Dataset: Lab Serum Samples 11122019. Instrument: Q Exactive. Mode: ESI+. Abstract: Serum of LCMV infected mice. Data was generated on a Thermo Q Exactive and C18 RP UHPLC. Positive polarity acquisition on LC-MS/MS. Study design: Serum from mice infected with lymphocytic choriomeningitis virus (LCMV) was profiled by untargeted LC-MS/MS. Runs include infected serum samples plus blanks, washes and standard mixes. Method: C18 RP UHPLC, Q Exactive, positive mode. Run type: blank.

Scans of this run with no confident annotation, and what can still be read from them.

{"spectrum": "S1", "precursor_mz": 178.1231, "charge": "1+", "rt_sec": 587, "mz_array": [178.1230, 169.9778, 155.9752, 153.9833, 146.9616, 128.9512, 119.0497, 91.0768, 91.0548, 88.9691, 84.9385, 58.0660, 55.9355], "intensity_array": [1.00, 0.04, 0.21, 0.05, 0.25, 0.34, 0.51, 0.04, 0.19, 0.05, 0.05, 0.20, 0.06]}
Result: The ion is C11H16NO+.

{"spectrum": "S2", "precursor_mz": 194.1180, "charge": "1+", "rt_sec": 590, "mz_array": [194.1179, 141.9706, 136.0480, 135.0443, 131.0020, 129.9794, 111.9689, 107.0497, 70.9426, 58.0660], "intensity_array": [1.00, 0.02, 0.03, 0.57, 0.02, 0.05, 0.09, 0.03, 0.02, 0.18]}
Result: Tentatively (4-carboxyphenyl)methyl-trimethylazanium, C[N+](C)(C)Cc1ccc(C(=O)O)cc1 (C11H16NO2, [M]+).
Ranked candidates for C11H16NO2 [M]+: (4-carboxyphenyl)methyl-trimethylazanium, C[N+](C)(C)Cc1ccc(C(=O)O)cc1 (0.58) | (3-carboxyphenyl)methyl-trimethylazanium, C[N+](C)(C)Cc1cccc(C(=O)O)c1 (0.06) | something else (0.36)
Peak formulas, by exact mass: m/z 194.1179 C11H16NO2+ (precursor) | m/z 135.0443 C8H7O2+ (C3H9N lost) | m/z 107.0497 C7H7O+ (C4H9NO lost) | m/z 58.0660 C3H8N+

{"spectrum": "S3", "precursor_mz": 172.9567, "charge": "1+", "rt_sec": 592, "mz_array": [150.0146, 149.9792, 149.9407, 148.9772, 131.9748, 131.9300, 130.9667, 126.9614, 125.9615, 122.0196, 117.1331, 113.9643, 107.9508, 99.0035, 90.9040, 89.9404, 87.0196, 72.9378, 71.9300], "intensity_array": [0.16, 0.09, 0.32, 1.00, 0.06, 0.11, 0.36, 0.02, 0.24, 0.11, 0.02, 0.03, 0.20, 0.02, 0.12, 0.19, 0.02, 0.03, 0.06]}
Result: Likely inorganic or metal-containing ion.

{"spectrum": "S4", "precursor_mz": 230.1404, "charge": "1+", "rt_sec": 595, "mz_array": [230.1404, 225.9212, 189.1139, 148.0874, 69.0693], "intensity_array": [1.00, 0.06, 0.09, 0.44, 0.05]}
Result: Ion C12H16N5+, likely [M+H]+ of C12H15N5; structure open.
Peak formulas, by exact mass: m/z 230.1404 C12H16N5+ (precursor) | m/z 189.1139 C10H13N4+ (C2H3N lost) | m/z 148.0874 C8H10N3+ (C4H6N2 lost) | m/z 69.0693 C5H9+

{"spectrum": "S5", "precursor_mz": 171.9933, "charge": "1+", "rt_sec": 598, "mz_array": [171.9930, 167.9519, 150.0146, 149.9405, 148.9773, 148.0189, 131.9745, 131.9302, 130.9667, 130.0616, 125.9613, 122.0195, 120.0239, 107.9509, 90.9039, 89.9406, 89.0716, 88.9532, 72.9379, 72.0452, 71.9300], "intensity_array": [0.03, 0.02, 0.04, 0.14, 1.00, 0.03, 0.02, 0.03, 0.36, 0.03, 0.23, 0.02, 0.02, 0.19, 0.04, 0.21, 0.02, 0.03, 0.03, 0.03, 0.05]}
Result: Likely inorganic or metal-containing ion.

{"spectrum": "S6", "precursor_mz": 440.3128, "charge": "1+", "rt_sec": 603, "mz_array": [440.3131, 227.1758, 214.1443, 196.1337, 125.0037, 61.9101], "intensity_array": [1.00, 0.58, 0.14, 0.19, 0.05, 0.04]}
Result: Ranked ion formulas (unconfirmed): C23H42N3O5+ 0.58. If right, neutral C23H41N3O5, [M+H]+. Assuming C23H42N3O5+: fragment formulas: 227.1758 C12H23N2O2+, 214.1443 C11H20NO3+, 196.1337 C11H18NO2+.

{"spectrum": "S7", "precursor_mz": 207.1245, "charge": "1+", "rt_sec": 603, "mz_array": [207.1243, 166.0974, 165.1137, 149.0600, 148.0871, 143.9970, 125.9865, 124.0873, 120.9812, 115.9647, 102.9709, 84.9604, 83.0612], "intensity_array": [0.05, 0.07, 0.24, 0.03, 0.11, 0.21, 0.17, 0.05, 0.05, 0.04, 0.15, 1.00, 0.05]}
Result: The ion is C10H15N4O+. A better scan would help confirm this. Much of the strong signal is not assigned to this ion.

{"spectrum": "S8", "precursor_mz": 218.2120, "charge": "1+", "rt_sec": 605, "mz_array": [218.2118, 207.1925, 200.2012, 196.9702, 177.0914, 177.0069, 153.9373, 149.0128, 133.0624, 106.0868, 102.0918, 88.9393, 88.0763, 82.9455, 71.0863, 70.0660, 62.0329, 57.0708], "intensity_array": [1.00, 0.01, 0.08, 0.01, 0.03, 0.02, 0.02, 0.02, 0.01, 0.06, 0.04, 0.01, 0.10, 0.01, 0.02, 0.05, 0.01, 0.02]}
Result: Tentatively 2-[2-hydroxyethyl(octyl)amino]ethanol, CCCCCCCCN(CCO)CCO (C12H27NO2, [M+H]+). Class: Organonitrogen compounds.
Ranked candidates: 2-[2-hydroxyethyl(octyl)amino]ethanol, CCCCCCCCN(CCO)CCO as [M+H]+ (0.57) | Dodecanoic acid, CCCCCCCCCCCC(=O)O as [M+NH4]+ (0.07) | something else (0.36)
Peak formulas, by exact mass: m/z 218.2118 C12H28NO2+ (precursor) | m/z 200.2012 C12H26NO+ (H2O lost) | m/z 106.0868 C4H12NO2+ | m/z 102.0918 C5H12NO+ | m/z 88.0763 C4H10NO+ | m/z 71.0863 C5H11+ | m/z 70.0660 C4H8N+ | m/z 57.0708 C4H9+

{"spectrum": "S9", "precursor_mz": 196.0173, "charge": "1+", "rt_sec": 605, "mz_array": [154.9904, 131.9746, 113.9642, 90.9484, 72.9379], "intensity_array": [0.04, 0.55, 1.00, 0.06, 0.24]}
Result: Likely inorganic or metal-containing ion.

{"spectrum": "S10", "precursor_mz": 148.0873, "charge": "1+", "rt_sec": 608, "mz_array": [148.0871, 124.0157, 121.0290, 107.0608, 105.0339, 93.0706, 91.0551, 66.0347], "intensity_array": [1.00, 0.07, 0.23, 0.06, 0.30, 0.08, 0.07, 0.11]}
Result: Best ion formula, uncertain: C8H10N3+.

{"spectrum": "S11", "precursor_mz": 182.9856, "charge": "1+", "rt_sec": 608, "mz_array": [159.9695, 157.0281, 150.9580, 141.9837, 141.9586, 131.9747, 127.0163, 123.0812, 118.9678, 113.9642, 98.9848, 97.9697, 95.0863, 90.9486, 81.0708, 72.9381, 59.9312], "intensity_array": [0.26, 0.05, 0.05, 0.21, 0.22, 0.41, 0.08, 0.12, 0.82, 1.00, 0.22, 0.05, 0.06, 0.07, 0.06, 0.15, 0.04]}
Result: Likely inorganic or metal-containing ion.

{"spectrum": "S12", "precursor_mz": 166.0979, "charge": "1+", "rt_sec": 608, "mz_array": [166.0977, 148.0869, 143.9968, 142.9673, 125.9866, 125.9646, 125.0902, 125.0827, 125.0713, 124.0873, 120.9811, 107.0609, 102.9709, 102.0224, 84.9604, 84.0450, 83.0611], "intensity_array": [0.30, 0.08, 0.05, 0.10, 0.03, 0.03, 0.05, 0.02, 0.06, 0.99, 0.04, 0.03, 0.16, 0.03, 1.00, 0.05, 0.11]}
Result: Best ion formula, uncertain: C8H12N3O+.

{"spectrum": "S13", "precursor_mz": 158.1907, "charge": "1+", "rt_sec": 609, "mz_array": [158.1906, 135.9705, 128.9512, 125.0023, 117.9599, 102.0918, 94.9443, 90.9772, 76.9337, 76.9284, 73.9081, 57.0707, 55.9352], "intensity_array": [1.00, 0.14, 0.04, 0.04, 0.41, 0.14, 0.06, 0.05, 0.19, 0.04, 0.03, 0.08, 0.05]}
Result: Best ion formula, uncertain: C10H24N+.

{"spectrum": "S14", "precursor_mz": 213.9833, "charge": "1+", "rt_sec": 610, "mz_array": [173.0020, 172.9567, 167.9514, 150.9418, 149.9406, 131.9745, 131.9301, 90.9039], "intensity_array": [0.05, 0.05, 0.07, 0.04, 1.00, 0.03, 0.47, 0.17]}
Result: Likely inorganic or metal-containing ion.

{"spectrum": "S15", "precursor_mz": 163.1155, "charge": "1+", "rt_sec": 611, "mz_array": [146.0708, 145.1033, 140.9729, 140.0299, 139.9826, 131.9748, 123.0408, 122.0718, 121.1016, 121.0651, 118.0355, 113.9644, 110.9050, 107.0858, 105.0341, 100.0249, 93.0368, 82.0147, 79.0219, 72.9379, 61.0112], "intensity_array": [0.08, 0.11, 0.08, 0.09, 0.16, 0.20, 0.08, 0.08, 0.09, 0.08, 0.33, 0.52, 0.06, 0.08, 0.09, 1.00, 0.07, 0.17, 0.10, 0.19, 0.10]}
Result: Best ion formula, uncertain: C8H19OS+. The call may need more than this one scan. Much of the strong signal is not assigned to this ion.

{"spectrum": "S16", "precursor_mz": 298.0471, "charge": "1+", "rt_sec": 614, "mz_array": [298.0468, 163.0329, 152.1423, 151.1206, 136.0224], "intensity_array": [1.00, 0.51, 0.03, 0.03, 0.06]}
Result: Ion C15H12N3S2+, likely [M+H]+ of C15H11N3S2; structure open.
Ranked candidates for C15H11N3S2 [M+H]+: Cc1nc(-c2nc3ccccc3s2)c2cc(C)sc2n1 (0.11) | something else (0.89)
Peak formulas, by exact mass: m/z 298.0468 C15H12N3S2+ (precursor) | m/z 163.0329 C8H7N2S+ | m/z 136.0224 C7H6NS+
